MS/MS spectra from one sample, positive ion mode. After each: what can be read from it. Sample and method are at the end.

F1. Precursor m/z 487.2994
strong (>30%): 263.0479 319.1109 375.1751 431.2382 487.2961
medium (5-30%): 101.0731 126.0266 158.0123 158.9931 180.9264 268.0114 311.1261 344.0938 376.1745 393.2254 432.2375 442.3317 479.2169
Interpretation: Tentative composition C29H44O4P+. A better scan would help confirm this. Eluted at 9.8 min.

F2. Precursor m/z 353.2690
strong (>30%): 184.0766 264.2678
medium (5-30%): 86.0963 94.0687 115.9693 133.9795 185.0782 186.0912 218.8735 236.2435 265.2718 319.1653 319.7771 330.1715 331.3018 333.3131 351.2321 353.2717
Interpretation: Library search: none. Formula: undetermined. Fragments with one fitting formula: 86.0963 C5H12N+. Eluted at 9.9 min.

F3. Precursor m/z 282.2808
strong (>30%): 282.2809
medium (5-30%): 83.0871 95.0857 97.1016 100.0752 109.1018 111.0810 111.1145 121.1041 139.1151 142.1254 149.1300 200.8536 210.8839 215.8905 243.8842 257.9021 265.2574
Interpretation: Composition C18H36NO+; not identified further. A better scan would help confirm this. Eluted at 9.9 min.

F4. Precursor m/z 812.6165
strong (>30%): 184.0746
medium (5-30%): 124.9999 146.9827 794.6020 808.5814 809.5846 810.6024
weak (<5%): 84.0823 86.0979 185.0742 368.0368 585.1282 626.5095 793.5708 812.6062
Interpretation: Composition C46H87NO8P+; not identified further. Eluted at 9.8 min.

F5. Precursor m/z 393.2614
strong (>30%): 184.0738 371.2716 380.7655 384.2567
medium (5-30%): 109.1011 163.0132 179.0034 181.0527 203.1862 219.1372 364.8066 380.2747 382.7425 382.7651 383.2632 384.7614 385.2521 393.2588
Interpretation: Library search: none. Formula: undetermined. Fragments with one fitting formula: 109.1011 C8H13+. Eluted at 9.9 min.

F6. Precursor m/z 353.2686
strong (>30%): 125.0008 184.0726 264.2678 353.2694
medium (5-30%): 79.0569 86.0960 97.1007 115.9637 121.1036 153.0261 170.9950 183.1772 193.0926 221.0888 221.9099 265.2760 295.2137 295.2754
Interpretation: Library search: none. Formula: undetermined. Fragments with one fitting formula: 97.1007 C7H13+, 86.0960 C5H12N+. Eluted at 9.8 min.

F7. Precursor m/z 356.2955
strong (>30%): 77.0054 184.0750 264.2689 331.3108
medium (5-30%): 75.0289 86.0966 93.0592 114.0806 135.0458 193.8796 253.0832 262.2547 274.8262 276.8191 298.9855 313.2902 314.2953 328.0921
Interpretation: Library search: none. Formula: undetermined. Mass differences fit HNCO to 313.2902. Fragments with one fitting formula: 86.0966 C5H12N+. Eluted at 9.9 min.

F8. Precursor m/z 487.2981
strong (>30%): 263.0475 [C13H12O4P+] 319.1081 [C17H20O4P+] 375.1726 [C21H28O4P+] 431.2362 [C25H36O4P+] 487.3027 [C29H44O4P+ precursor]
medium (5-30%): 113.1333 [C8H17+] 135.0021 153.1275 [C10H17O+] 171.1443 189.1304 213.9223 243.9527 264.0469 376.1815 [C21H29O4P+•] 380.2684 393.1835 425.7675 436.2056
Interpretation: C29H44O4P+; most likely C29H43O4P as [M+H]+. No structure assigned. Confidence 0.77. Eluted at 9.7 min.
Ranked candidates for C29H43O4P [M+H]+: CC(C)(C)c1cc2c(c(C(C)(C)C)c1)OP(=O)(O)Oc1c(cc(C(C)(C)C)cc1C(C)(C)C)C2: 39%; not listed: 61%

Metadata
Organism: Homo sapiens
Instrument: maXis 4G
Preparation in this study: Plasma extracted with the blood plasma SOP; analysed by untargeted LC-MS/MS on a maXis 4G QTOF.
Material: blood plasma
Clinical group: healthy
Project: Nobel twin study blood plasma
Accession: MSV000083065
